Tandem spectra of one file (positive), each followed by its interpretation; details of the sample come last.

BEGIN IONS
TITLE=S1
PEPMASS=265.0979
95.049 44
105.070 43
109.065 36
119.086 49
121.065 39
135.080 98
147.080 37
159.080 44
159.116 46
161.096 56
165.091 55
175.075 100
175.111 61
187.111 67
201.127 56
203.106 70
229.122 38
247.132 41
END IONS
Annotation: Tentative composition C16H13N2O2+. Another ion of the same compound would help confirm this. RT 10.7 min.

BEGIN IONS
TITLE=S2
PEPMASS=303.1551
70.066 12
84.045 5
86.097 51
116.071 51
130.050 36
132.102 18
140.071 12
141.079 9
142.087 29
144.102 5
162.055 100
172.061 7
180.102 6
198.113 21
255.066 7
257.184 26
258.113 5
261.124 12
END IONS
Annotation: Fragments with one fitting formula: 130.050 C5H8NO3+, 116.071 C5H10NO2+, 86.097 C5H12N+, 84.045 C4H6NO+, 70.066 C4H8N+. Commonly read as 86.097 (leucine or isoleucine immonium), though other structures fit. RT 10.8 min.

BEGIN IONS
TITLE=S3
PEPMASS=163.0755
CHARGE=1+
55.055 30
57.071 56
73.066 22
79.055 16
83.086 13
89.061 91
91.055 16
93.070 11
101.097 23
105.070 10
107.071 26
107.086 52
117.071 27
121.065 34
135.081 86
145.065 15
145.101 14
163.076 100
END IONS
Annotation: The ion is C10H11O2+. RT 10.7 min.
Peak assignments: 55.055: C4H7+; 79.055: C6H7+ (C4H4O2 lost); 91.055: C7H7+ (C3H4O2 lost); 93.070: C7H9+ (C3H2O2 lost); 105.070: C8H9+ (C2H2O2 lost); 107.086: C8H11+ (C2O2 lost); 117.071: C9H9+ (CH2O2 lost); 121.065: C8H9O+ (C2H2O lost); 135.081: C9H11O+ (CO lost); 145.065: C10H9O+ (H2O lost); 163.076: C10H11O2+ (precursor)

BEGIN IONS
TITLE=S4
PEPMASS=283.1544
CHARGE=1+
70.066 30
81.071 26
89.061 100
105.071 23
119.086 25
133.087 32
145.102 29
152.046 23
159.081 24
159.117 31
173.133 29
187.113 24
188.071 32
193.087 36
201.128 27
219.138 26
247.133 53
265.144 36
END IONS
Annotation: Losses from the precursor: H2O to 265.144, 2 H2O to 247.133, CH2O2 + H2O to 219.138. Fragments with one fitting formula: 173.133 C13H17+, 159.117 C12H15+, 145.102 C11H13+, 119.086 C9H11+, 105.071 C8H9+, 89.061 C4H9O2+, 81.071 C6H9+, 70.066 C4H8N+. Commonly read as 89.061 (polyethylene glycol unit), 70.066 (proline immonium), though other structures fit. RT 10.8 min.

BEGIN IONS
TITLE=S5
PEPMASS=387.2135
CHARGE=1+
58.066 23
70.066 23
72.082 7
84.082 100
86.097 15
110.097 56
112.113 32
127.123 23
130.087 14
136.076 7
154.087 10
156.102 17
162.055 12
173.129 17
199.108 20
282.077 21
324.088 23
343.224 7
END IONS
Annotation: Fragments with one fitting formula: 127.123 C7H15N2+, 112.113 C7H14N+, 110.097 C7H12N+, 86.097 C5H12N+, 84.082 C5H10N+, 72.082 C4H10N+, 70.066 C4H8N+, 58.066 C3H8N+. Commonly read as 84.082 (lysine or pipecolate immonium), 70.066 (proline immonium), though other structures fit. Tentative formulas, best first: C18H31N2O7+ (89% of fragment height). RT 10.7 min.

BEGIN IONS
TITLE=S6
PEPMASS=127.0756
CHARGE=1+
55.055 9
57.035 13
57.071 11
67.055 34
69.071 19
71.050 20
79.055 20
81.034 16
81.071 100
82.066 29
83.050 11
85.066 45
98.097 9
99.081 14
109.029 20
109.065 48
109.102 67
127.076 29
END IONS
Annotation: C7H11O2+; most likely C7H10O2 as [M+H]+. No structure assigned. RT 10.8 min.
Peak assignments: 55.055: C4H7+ (C3H4O2 lost); 57.035: C3H5O+ (C4H6O lost); 57.071: C4H9+ (C3H2O2 lost); 67.055: C5H7+ (C2H4O2 lost); 69.071: C5H9+ (C2H2O2 lost); 71.050: C4H7O+ (C3H4O lost); 79.055: C6H7+ (CH4O2 lost); 81.034: C5H5O+ (C2H6O lost); 81.071: C6H9+ (CH2O2 lost); 83.050: C5H7O+ (C2H4O lost); 85.066: C5H9O+ (C2H2O lost); 99.081: C6H11O+ (CO lost); 109.065: C7H9O+ (H2O lost); 127.076: C7H11O2+ (precursor)

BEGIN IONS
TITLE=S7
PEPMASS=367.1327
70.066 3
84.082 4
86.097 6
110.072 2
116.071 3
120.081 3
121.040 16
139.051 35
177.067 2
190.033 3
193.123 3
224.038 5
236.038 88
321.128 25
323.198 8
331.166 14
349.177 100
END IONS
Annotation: Losses from the precursor: CH2O2 to 321.128. Fragments with one fitting formula: 139.051 C6H7N2O2+, 86.097 C5H12N+. RT 10.8 min.

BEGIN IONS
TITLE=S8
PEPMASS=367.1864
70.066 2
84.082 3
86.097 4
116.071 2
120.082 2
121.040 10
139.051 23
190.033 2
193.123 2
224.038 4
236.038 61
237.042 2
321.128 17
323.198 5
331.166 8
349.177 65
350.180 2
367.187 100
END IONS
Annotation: C18H27N2O6+; most likely C18H26N2O6 as [M+H]+. No structure assigned. This scan alone may not settle the call. RT 10.8 min.
Peak assignments: 84.082: C5H10N+; 86.097: C5H12N+; 121.040: C6H5N2O+; 139.051: C6H7N2O2+; 323.198: C17H27N2O4+ (CO2 lost); 331.166: C18H23N2O4+ (2 H2O lost); 349.177: C18H25N2O5+ (H2O lost); 367.187: C18H27N2O6+ (precursor)

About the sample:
Source: Mus musculus
Acquired on: Q-Exactive
Study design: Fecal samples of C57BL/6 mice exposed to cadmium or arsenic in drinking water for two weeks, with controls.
Sample: time: 2 weeks exposure; material: feces; strain: C57BL/6; medium: drinking water; method: nanoLC Q-Exactive positive DDA
Dataset: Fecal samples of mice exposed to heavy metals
